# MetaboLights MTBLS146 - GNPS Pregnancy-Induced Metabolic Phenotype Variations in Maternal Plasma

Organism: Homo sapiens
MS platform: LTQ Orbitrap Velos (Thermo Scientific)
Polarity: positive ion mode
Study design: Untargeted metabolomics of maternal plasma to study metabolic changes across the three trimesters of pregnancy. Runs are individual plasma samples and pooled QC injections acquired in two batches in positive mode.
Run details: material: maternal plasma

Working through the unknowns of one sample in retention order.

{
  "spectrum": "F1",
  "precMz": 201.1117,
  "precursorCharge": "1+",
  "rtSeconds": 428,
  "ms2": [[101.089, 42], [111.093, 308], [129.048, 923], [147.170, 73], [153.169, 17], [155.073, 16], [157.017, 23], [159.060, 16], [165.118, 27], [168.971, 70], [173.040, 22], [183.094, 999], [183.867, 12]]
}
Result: Ion formula probably C10H17O4+. A better scan would help confirm this. Some main peaks are unassigned, so the spectrum may be mixed.

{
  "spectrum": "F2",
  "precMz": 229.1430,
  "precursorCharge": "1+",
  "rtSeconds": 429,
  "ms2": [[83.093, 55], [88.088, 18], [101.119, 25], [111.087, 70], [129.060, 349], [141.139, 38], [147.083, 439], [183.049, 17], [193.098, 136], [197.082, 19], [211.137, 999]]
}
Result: Ion formula probably C12H21O4+. A better scan would help confirm this. Some main peaks are unassigned, so the spectrum may be mixed.

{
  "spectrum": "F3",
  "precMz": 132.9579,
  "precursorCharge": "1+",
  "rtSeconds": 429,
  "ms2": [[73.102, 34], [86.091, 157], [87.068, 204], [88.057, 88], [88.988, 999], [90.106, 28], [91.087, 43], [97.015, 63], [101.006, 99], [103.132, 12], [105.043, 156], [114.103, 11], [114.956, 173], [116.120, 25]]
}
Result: Reads as inorganic or metal-containing ion. A better scan would help confirm this.

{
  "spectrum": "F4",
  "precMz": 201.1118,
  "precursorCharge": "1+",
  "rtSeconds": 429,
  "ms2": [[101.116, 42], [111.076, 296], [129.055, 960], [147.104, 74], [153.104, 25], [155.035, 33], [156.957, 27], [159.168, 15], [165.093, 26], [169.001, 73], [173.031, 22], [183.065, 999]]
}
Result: Ion formula probably C10H17O4+. A better scan would help confirm this. Some main peaks are unassigned, so the spectrum may be mixed.

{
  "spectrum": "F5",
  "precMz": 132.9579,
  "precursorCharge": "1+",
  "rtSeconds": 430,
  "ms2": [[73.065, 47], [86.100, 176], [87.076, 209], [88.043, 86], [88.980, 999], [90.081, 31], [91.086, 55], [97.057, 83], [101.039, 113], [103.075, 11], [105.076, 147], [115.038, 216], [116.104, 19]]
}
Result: Reads as inorganic or metal-containing ion. A better scan would help confirm this.

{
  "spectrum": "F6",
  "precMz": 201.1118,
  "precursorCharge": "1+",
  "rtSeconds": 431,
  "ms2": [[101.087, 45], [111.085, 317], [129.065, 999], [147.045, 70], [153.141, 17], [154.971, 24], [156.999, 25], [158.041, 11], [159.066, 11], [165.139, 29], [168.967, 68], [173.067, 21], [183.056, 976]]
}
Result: Ion formula probably C10H17O4+. A better scan would help confirm this. Some main peaks are unassigned, so the spectrum may be mixed.

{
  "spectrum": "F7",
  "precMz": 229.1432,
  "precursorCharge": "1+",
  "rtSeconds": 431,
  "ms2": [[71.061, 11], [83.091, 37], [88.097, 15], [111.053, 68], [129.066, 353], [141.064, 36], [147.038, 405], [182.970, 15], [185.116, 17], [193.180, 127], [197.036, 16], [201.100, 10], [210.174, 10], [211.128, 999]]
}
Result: Ion formula probably C12H21O4+. A better scan would help confirm this. Some main peaks are unassigned, so the spectrum may be mixed.

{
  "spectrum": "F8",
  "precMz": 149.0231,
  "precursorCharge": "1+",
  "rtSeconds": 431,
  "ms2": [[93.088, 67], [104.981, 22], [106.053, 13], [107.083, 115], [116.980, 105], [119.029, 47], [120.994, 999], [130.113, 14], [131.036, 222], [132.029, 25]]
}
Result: Ion formula probably C8H5O3+. A better scan would help confirm this. Some main peaks are unassigned, so the spectrum may be mixed.

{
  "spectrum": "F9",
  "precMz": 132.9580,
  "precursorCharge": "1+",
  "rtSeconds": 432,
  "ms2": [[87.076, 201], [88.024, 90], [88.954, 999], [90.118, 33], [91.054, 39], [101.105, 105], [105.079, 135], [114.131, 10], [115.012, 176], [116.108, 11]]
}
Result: Reads as inorganic or metal-containing ion. A better scan would help confirm this.

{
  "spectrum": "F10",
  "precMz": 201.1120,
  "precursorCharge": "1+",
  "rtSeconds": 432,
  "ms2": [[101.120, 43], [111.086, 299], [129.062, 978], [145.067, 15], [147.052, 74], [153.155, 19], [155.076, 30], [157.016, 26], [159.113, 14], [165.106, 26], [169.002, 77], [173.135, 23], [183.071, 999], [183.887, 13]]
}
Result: Ion formula probably C10H17O4+. A better scan would help confirm this. Some main peaks are unassigned, so the spectrum may be mixed.

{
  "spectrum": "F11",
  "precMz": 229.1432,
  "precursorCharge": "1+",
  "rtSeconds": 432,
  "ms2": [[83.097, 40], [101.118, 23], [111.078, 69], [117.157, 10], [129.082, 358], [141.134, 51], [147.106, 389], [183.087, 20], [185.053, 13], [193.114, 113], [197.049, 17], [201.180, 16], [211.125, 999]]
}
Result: Ion formula probably C12H21O4+. A better scan would help confirm this. Some main peaks are unassigned, so the spectrum may be mixed.

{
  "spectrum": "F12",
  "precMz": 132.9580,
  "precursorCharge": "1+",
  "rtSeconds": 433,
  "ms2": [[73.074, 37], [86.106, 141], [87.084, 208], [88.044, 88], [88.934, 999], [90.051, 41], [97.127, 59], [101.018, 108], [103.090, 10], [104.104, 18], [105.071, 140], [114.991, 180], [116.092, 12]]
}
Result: Reads as inorganic or metal-containing ion. A better scan would help confirm this.

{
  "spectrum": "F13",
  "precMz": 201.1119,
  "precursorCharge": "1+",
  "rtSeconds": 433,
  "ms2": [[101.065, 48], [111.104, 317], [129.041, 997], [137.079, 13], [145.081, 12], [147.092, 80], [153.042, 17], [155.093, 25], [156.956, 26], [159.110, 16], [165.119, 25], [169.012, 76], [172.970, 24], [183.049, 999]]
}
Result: Ion formula probably C10H17O4+. A better scan would help confirm this. Some main peaks are unassigned, so the spectrum may be mixed.

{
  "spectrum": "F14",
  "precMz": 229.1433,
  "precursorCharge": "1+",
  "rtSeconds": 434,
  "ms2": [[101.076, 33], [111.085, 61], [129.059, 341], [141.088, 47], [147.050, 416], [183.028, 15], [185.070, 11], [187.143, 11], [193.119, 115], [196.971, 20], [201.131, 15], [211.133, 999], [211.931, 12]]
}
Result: C12H21O4+; most likely C12H20O4 as [M+H]+. No structure assigned.
Peak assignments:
  211.133 C12H19O3+

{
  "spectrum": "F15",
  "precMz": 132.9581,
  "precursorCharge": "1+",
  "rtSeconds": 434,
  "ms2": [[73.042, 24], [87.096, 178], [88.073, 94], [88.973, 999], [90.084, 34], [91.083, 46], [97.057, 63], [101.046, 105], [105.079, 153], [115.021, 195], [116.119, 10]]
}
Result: Reads as inorganic or metal-containing ion. A better scan would help confirm this.

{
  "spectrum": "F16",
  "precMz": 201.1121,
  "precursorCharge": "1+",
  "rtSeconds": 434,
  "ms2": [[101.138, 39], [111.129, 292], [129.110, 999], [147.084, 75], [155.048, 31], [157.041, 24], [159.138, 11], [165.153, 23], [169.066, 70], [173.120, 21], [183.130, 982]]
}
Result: Ion formula probably C10H17O4+. A better scan would help confirm this. Some main peaks are unassigned, so the spectrum may be mixed.

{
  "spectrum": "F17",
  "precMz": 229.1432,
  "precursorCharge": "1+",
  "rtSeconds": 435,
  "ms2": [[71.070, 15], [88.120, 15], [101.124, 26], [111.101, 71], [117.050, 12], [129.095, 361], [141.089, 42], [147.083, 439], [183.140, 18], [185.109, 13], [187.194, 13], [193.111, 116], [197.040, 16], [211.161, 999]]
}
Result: Ion formula probably C12H21O4+. A better scan would help confirm this. Some main peaks are unassigned, so the spectrum may be mixed.

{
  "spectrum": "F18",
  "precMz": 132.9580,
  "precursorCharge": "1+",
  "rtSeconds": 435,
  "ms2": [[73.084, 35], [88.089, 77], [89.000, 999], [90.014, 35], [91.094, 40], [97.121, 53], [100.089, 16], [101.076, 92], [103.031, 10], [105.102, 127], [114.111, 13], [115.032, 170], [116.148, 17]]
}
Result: Reads as inorganic or metal-containing ion. A better scan would help confirm this.

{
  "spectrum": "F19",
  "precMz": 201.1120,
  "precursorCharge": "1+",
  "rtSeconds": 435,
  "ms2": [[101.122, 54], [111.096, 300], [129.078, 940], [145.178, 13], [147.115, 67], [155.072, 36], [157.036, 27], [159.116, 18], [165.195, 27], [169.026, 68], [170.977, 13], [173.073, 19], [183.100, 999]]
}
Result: Ion formula probably C10H17O4+. A better scan would help confirm this. Some main peaks are unassigned, so the spectrum may be mixed.

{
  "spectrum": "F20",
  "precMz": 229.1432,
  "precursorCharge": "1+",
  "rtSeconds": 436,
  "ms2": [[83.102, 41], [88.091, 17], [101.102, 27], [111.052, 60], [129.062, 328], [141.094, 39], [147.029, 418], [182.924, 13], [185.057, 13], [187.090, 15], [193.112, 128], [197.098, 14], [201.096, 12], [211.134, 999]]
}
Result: C12H21O4+; most likely C12H20O4 as [M+H]+. No structure assigned. A better scan would help confirm this.
Peak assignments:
  211.134 C12H19O3+

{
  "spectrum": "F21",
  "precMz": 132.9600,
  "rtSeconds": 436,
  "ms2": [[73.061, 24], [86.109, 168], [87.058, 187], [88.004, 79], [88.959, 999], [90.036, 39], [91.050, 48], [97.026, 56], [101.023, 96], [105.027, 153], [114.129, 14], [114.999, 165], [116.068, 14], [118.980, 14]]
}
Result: Reads as inorganic or metal-containing ion. A better scan would help confirm this.

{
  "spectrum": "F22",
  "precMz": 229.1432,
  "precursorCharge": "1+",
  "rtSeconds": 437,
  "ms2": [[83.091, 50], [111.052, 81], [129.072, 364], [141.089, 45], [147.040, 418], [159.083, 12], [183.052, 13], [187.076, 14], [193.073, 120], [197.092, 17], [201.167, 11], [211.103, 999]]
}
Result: The ion is C12H21O4+. A better scan would help confirm this. Some main peaks are unassigned, so the spectrum may be mixed.

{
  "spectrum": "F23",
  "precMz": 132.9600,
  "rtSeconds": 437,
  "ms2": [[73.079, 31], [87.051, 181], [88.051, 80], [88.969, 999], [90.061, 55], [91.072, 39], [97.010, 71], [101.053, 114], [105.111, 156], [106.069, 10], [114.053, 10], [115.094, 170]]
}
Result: Reads as inorganic or metal-containing ion. A better scan would help confirm this.

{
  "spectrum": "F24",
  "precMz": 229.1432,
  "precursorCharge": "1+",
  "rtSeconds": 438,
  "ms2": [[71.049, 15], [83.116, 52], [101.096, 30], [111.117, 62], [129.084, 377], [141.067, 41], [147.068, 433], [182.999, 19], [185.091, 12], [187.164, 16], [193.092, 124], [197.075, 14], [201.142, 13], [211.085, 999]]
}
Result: The ion is C12H21O4+. A better scan would help confirm this. Some main peaks are unassigned, so the spectrum may be mixed.

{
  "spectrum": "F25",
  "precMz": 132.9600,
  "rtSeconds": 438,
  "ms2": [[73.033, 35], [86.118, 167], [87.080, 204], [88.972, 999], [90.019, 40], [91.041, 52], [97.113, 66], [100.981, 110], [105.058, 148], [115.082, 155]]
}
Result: Reads as inorganic or metal-containing ion. A better scan would help confirm this.

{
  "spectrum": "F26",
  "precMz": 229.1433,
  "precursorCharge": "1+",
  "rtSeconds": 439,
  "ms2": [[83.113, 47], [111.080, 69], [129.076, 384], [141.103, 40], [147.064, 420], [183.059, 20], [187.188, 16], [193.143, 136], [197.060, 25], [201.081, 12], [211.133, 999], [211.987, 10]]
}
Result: C12H21O4+; most likely C12H20O4 as [M+H]+. No structure assigned.
Peak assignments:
  111.080 C7H11O+
  147.064 C6H11O4+
  211.133 C12H19O3+

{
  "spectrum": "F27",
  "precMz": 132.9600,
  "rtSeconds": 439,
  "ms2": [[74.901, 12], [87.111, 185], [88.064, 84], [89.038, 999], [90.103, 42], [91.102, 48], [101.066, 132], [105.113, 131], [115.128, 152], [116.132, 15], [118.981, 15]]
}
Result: Reads as inorganic or metal-containing ion. A better scan would help confirm this.

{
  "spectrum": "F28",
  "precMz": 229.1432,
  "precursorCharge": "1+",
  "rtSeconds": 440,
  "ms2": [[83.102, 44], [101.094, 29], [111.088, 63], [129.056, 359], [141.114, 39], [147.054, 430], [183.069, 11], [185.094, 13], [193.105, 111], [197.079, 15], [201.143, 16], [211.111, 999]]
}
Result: The ion is C12H21O4+. A better scan would help confirm this. Some main peaks are unassigned, so the spectrum may be mixed.

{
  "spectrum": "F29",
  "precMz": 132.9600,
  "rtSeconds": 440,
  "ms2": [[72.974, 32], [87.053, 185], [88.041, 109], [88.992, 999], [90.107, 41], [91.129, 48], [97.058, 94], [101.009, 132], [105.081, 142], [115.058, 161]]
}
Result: Reads as inorganic or metal-containing ion. A better scan would help confirm this.
